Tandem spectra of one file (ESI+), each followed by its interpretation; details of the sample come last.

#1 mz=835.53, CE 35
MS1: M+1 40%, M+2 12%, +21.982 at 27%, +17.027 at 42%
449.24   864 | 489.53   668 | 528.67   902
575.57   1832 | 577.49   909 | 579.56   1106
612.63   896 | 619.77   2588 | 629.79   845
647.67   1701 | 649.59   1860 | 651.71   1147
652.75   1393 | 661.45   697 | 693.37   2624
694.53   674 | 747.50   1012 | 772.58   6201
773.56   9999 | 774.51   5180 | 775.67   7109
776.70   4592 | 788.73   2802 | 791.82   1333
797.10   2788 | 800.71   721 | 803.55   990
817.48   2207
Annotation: Tentative composition C48H76NaO10+. This spectrum alone may not be enough to confirm it. Observed at 2444 s.

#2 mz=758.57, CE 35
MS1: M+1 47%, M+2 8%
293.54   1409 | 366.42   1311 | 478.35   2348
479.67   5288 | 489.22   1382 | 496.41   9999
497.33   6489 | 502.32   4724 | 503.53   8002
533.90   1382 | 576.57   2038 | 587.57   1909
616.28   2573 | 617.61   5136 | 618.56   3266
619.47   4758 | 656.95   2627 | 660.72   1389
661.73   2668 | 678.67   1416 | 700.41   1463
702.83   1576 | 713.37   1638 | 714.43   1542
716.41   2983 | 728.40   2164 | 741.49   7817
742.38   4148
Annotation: Tentative composition C42H81NO8P+. This spectrum alone may not be enough to confirm it. Observed at 2456 s.

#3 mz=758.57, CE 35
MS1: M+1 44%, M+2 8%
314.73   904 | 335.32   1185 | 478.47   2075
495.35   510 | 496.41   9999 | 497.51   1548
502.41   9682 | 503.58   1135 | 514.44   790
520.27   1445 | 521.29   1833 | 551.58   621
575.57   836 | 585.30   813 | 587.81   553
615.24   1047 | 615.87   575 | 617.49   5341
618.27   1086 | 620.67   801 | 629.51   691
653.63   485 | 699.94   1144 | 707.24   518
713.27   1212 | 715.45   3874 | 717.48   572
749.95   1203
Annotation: Tentative composition C42H81NO8P+. This spectrum alone may not be enough to confirm it. Observed at 2447 s.

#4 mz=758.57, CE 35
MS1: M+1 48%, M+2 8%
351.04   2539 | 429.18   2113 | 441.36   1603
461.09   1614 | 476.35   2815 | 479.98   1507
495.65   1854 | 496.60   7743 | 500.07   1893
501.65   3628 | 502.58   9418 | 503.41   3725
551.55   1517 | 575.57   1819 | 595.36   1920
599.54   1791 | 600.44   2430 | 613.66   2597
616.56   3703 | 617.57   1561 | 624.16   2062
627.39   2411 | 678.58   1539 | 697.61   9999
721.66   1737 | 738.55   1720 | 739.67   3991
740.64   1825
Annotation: Tentative composition C42H81NO8P+. This spectrum alone may not be enough to confirm it. Observed at 2457 s.

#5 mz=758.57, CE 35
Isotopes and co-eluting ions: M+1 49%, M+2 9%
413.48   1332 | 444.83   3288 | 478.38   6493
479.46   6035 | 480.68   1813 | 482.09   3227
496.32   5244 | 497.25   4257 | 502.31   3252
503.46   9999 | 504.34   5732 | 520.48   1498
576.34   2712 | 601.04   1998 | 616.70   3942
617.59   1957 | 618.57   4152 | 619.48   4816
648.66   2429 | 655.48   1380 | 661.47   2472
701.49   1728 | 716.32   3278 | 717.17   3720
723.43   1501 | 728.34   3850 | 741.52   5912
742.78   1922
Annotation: Tentative composition C42H81NO8P+. This spectrum alone may not be enough to confirm it. Observed at 2450 s.

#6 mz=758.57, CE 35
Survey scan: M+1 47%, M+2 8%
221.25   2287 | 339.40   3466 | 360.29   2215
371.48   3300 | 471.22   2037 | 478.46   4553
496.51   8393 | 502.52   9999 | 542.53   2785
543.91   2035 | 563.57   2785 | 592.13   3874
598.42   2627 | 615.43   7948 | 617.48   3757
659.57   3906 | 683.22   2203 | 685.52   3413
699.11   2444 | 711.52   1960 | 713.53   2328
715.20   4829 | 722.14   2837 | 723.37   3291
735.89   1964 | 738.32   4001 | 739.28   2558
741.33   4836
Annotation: Tentative composition C42H81NO8P+. This spectrum alone may not be enough to confirm it. Observed at 2455 s.

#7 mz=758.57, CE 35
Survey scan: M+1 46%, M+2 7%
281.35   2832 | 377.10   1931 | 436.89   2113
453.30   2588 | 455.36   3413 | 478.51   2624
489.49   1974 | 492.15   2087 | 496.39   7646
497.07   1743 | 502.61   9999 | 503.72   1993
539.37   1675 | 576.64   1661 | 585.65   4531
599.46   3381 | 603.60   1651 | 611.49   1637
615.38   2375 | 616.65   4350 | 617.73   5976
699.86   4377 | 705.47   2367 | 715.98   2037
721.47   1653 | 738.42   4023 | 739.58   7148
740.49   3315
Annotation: Tentative composition C42H81NO8P+. This spectrum alone may not be enough to confirm it. Observed at 2453 s.

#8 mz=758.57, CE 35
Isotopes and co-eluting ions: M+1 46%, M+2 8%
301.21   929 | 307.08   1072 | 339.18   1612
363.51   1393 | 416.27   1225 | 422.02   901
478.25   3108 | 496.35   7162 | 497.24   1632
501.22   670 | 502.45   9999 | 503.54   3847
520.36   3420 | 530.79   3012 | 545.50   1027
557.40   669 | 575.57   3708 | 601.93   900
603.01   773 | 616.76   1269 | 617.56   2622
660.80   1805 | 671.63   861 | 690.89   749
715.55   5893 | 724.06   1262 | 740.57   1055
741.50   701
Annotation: Tentative composition C42H81NO8P+. This spectrum alone may not be enough to confirm it. Observed at 2452 s.

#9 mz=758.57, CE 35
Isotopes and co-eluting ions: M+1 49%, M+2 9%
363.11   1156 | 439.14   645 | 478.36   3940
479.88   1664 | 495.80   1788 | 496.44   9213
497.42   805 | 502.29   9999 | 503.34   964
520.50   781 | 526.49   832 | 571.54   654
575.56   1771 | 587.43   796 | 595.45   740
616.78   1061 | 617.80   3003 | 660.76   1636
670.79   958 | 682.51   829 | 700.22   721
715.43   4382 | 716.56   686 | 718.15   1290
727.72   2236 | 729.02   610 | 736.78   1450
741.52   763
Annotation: Tentative composition C42H81NO8P+. This spectrum alone may not be enough to confirm it. Observed at 2449 s.

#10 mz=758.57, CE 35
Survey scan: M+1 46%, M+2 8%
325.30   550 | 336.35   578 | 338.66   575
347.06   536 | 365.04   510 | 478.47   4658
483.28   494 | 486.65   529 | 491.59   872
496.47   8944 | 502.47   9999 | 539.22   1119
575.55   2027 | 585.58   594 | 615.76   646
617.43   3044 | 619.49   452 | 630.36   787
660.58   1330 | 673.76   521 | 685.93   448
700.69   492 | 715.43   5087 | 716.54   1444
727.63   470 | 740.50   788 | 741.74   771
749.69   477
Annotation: Tentative composition C42H81NO8P+. This spectrum alone may not be enough to confirm it. Observed at 2443 s.

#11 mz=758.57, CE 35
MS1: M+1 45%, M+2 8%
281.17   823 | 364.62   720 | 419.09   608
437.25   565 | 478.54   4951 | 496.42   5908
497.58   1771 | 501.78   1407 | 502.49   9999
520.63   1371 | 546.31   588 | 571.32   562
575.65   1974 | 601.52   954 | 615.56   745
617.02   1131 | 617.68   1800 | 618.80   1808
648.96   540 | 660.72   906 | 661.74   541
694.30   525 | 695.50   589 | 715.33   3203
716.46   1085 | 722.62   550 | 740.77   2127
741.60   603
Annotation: Tentative composition C42H81NO8P+. This spectrum alone may not be enough to confirm it. Observed at 2445 s.

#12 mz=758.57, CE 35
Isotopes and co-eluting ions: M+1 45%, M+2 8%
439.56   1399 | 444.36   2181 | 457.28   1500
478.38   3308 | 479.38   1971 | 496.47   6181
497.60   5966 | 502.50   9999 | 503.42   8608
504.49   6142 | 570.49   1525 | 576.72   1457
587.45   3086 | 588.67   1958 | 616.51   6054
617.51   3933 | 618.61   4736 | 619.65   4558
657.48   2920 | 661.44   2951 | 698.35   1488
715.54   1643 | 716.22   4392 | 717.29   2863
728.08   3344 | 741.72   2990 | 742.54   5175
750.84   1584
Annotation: Tentative composition C42H81NO8P+. This spectrum alone may not be enough to confirm it. Observed at 2446 s.

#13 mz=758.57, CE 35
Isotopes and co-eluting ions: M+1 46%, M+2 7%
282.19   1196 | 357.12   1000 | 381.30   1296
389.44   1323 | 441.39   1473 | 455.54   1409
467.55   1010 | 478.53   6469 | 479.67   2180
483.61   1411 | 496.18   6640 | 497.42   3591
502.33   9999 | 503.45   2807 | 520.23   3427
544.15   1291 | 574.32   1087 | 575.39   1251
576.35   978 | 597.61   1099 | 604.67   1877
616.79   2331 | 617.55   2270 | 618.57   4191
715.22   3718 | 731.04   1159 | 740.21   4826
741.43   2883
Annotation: Tentative composition C42H81NO8P+. This spectrum alone may not be enough to confirm it. Observed at 2454 s.

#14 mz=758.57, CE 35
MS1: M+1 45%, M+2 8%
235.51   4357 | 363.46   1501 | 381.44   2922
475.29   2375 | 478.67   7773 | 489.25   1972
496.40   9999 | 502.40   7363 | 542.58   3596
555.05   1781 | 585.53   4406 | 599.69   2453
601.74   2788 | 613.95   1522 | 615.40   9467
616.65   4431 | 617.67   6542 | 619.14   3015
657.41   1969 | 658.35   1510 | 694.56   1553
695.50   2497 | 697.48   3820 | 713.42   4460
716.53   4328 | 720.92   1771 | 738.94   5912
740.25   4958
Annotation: Tentative composition C42H81NO8P+. This spectrum alone may not be enough to confirm it. Observed at 2445 s.

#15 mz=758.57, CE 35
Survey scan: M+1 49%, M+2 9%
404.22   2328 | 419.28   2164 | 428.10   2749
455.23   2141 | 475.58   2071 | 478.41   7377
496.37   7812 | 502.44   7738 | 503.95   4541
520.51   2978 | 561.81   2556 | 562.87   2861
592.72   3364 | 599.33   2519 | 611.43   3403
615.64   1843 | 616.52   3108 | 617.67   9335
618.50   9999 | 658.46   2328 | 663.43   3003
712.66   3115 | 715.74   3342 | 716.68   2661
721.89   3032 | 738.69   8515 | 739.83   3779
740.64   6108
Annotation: Tentative composition C42H81NO8P+. This spectrum alone may not be enough to confirm it. Observed at 2449 s.

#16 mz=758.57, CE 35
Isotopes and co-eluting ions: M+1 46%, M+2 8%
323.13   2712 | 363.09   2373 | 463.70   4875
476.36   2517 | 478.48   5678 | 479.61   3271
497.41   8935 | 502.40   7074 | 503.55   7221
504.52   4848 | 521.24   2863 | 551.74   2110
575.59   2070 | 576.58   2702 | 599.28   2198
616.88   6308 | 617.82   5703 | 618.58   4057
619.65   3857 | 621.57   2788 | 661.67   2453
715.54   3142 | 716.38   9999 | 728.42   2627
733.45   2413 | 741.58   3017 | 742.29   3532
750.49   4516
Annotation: Tentative composition C42H81NO8P+. This spectrum alone may not be enough to confirm it. Observed at 2443 s.

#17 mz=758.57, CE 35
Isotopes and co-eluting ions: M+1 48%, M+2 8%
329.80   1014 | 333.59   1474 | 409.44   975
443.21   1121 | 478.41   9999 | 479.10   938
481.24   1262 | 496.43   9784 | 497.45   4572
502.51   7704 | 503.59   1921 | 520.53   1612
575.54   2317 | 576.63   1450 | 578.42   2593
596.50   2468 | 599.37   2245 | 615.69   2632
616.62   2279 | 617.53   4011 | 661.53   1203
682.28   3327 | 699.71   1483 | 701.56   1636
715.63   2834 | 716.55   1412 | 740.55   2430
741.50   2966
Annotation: Tentative composition C42H81NO8P+. This spectrum alone may not be enough to confirm it. Observed at 2457 s.

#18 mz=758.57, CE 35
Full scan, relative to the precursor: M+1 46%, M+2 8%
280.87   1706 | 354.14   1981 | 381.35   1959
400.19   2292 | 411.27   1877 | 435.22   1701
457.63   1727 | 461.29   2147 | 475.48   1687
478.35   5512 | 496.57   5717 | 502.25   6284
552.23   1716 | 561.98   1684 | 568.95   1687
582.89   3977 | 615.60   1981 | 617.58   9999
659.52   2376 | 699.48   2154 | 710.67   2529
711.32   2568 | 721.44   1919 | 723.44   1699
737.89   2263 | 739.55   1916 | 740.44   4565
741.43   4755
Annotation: Tentative composition C42H81NO8P+. This spectrum alone may not be enough to confirm it. Observed at 2451 s.

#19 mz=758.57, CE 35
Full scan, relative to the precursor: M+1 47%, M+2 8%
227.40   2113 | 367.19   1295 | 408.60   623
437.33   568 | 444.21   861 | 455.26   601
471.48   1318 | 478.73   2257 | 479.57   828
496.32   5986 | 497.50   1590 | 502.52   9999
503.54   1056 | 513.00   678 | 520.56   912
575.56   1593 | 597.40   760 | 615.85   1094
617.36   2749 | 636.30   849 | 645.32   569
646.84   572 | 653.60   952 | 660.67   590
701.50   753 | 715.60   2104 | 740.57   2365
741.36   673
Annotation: Tentative composition C42H81NO8P+. This spectrum alone may not be enough to confirm it. Observed at 2455 s.

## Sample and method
Listed for the study as a whole: Medicago truncatula, blank sample
Acquired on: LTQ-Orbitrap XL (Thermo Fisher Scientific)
Sample: treatment: 34S-labeled; organism: Medicago truncatula; tissue: shoot; cultivar: Jemalong A17
Dataset: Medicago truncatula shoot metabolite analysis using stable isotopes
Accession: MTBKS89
